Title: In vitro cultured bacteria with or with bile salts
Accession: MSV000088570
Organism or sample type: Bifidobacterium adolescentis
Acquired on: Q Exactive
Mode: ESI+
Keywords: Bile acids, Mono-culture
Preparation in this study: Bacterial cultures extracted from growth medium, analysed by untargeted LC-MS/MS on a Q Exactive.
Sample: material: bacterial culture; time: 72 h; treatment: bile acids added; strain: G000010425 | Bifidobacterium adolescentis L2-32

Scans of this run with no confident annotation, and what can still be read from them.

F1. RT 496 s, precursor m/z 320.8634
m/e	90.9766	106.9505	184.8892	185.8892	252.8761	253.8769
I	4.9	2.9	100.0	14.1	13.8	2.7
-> Likely inorganic or metal-containing ion.

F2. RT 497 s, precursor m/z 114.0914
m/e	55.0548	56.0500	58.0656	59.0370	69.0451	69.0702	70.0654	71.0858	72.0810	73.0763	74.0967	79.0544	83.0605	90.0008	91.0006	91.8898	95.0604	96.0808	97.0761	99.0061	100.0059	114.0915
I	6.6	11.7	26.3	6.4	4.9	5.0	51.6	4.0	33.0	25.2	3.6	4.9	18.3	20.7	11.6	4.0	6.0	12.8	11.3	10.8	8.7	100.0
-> Likely formula C6H11NO ([M+H]+, ion C6H12NO+).
Peak assignments: 55.0548 C4H7+ (C2H5NO lost); 56.0500 C3H6N+ (C3H6O lost); 58.0656 C3H8N+ (C3H4O lost); 69.0702 C5H9+ (CH3NO lost); 70.0654 C4H8N+ (C2H4O lost); 71.0858 C5H11+ (HNCO lost); 72.0810 C4H10N+ (C2H2O lost); 79.0544 C6H7+ (H2O + NH3 lost); 96.0808 C6H10N+ (H2O lost); 114.0915 C6H12NO+ (precursor)

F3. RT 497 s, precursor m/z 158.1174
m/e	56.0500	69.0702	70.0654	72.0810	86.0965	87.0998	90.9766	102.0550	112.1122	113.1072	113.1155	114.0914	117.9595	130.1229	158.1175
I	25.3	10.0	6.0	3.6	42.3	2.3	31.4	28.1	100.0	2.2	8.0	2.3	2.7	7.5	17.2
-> Likely formula C8H15NO2 ([M+H]+, ion C8H16NO2+).
Ranked candidates for C8H15NO2 [M+H]+: 2-(ethenylamino)-4-methylpentanoic acid, C=CNC(CC(C)C)C(=O)O: 0.07; 2-methyl-4-(2-methylpropyl)-1,3-oxazolidin-5-one, CC(C)CC1NC(C)OC1=O: 0.07; not listed: 0.86
Peak assignments: 56.0500 C3H6N+; 69.0702 C5H9+ (C3H7NO2 lost); 70.0654 C4H8N+ (C4H8O2 lost); 86.0965 C5H12N+ (C3H4O2 lost); 102.0550 C4H8NO2+ (C4H8 lost); 112.1122 C7H14N+ (CH2O2 lost); 130.1229 C7H16NO+ (CO lost); 158.1175 C8H16NO2+ (precursor)

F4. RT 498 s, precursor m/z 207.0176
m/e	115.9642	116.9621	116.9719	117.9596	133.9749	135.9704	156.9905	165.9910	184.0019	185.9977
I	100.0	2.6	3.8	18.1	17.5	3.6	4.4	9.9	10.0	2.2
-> Likely inorganic or metal-containing ion.

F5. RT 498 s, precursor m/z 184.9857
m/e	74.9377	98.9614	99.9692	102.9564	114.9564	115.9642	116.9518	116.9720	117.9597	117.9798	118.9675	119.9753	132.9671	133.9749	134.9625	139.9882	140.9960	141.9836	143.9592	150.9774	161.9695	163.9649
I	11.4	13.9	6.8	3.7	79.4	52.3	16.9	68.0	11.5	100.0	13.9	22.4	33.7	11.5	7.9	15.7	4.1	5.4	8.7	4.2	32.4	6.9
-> Likely inorganic or metal-containing ion.

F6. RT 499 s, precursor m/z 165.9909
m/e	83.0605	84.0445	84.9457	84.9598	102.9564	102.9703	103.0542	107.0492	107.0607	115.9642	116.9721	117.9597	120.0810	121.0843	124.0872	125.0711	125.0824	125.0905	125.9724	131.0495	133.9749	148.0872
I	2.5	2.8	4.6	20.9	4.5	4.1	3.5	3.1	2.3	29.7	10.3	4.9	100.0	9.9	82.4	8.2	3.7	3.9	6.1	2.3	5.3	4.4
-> Likely inorganic or metal-containing ion. A better scan would help confirm this.

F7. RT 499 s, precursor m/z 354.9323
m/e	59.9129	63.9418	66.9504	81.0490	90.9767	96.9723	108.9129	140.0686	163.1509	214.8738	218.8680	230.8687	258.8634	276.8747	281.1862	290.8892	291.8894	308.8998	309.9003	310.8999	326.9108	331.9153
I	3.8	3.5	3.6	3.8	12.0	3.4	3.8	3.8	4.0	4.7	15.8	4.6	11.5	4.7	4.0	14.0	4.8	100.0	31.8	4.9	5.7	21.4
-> Likely inorganic or metal-containing ion.

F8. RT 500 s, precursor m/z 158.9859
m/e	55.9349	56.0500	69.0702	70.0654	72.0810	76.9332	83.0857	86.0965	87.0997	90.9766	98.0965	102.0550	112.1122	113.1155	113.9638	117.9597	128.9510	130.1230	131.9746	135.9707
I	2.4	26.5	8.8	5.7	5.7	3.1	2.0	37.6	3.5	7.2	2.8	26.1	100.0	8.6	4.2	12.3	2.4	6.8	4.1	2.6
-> Likely inorganic or metal-containing ion. A better scan would help confirm this.
